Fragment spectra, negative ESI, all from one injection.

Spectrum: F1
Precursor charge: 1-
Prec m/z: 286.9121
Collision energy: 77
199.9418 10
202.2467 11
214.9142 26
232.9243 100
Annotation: Reads as inorganic or metal-containing ion. This scan alone may not settle the call. Estimated probability 0.78. Retention time: 1064 s.

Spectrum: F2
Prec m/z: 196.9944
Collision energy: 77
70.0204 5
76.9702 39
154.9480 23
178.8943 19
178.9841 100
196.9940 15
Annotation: Reads as inorganic or metal-containing ion. Estimated probability 0.80. Retention time: 1062 s.

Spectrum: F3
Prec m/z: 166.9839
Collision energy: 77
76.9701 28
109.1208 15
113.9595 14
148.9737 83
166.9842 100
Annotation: Reads as inorganic or metal-containing ion. Estimated probability 0.65. Retention time: 1059 s.

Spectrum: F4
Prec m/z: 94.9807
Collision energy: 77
58.0485 6
68.0143 8
76.9701 100 CHO2S- (H2O lost)
94.9808 45 CH3O3S- precursor
Annotation: CH3O3S-; most likely CH4O3S as [M-H]-. No structure assigned. This scan alone may not settle the call. Estimated probability 0.74. Retention time: 1063 s.
Structure candidates for CH4O3S [M-H]-, most likely first: Methanesulfonic acid, CS(=O)(=O)O 29%; C=S(=O)(O)O 5%; none of these 66%

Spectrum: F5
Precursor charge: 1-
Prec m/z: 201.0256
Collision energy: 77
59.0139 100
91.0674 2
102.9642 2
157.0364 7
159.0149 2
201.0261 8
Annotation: Tentative formulas, best first: C5H13O4S2- 0.11. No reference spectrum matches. Retention time: 1063 s.

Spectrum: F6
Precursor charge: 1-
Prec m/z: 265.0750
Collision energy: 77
59.0141 100 C2H3O2-
96.9601 32 HO4S-
124.9573 24
256.9317 26
Annotation: Ion formula probably C10H17O6S-. This scan alone may not settle the call. Estimated probability 0.90. Retention time: 1062 s.

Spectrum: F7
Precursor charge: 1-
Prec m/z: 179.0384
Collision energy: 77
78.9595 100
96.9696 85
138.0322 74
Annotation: Reads as inorganic or metal-containing ion. This scan alone may not settle the call. Estimated probability 0.78. Retention time: 1060 s.

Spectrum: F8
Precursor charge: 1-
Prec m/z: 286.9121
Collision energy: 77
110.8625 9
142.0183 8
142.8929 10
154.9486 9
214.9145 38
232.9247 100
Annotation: Reads as inorganic or metal-containing ion. This scan alone may not settle the call. Estimated probability 0.78. Retention time: 1061 s.

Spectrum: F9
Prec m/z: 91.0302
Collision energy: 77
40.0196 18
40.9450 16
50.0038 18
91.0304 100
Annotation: Composition C5H3N2-; not identified further. Retention time: 1061 s.

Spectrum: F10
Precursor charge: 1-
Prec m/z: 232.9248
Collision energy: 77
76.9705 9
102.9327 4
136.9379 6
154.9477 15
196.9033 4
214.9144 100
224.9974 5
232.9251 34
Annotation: Reads as inorganic or metal-containing ion. Estimated probability 0.80. Retention time: 1062 s.

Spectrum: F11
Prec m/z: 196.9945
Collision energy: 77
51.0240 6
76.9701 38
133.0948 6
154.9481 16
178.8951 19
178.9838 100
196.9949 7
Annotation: Reads as inorganic or metal-containing ion. Estimated probability 0.80. Retention time: 1066 s.

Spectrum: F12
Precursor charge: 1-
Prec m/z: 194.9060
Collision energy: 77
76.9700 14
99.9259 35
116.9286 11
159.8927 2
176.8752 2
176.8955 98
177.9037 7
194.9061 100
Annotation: Reads as inorganic or metal-containing ion. Estimated probability 0.80. Retention time: 1065 s.

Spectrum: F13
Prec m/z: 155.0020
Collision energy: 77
53.0033 35 C3HO-
59.0142 47 C2H3O2- (CH4O3S lost)
65.9037 31
76.9703 100 CHO2S- (C2H6O3 lost)
95.0181 35
Annotation: Ion formula probably C3H7O5S-. Estimated probability 0.71. Retention time: 1060 s.

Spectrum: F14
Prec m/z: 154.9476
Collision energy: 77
76.9703 20 CHO2S- (CH2O2S lost)
120.0140 7
136.9380 10 C2HO3S2- (H2O lost)
154.9474 100 C2H3O4S2- precursor
Annotation: Ion formula probably C2H3O4S2-. This scan alone may not settle the call. Estimated probability 0.70. The spectrum may be mixed. Retention time: 1062 s.

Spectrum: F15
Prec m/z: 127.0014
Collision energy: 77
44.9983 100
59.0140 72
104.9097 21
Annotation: Probably not a sample metabolite as such: salt cluster ion, C3H4O4Na-. This scan alone may not settle the call. Estimated probability 0.95. Retention time: 1061 s.

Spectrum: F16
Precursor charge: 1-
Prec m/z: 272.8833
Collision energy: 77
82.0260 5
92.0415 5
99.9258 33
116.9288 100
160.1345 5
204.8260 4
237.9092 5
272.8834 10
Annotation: Reads as inorganic or metal-containing ion. This scan alone may not settle the call. Estimated probability 0.78. Retention time: 1061 s.

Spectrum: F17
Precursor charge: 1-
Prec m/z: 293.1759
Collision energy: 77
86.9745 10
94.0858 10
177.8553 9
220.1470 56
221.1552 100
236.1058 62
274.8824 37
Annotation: Tentative formulas, best first: C17H25O4- 0.85. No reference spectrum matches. Retention time: 1062 s.

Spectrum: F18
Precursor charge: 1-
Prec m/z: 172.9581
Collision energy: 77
76.9701 28 CHO2S- (CH4O3S lost)
136.9372 3
154.9476 100 C2H3O4S2- (H2O lost)
154.9816 2
169.8801 2
172.9580 5 C2H5O5S2- precursor
Annotation: Ion formula probably C2H5O5S2-. This ion alone may not settle the call. Estimated probability 0.67. Retention time: 1062 s.

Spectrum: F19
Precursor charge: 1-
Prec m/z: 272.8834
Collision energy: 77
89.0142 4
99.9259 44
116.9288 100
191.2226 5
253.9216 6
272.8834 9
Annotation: Reads as inorganic or metal-containing ion. Estimated probability 0.65. Retention time: 1064 s.

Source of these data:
Source: Escherichia coli
Acquired on: Thermo Orbitrap Exploris 240
Sample: strain: clinical isolate; time: 0 h; material: bacterial cell pellet; dose: 4x MIC
Data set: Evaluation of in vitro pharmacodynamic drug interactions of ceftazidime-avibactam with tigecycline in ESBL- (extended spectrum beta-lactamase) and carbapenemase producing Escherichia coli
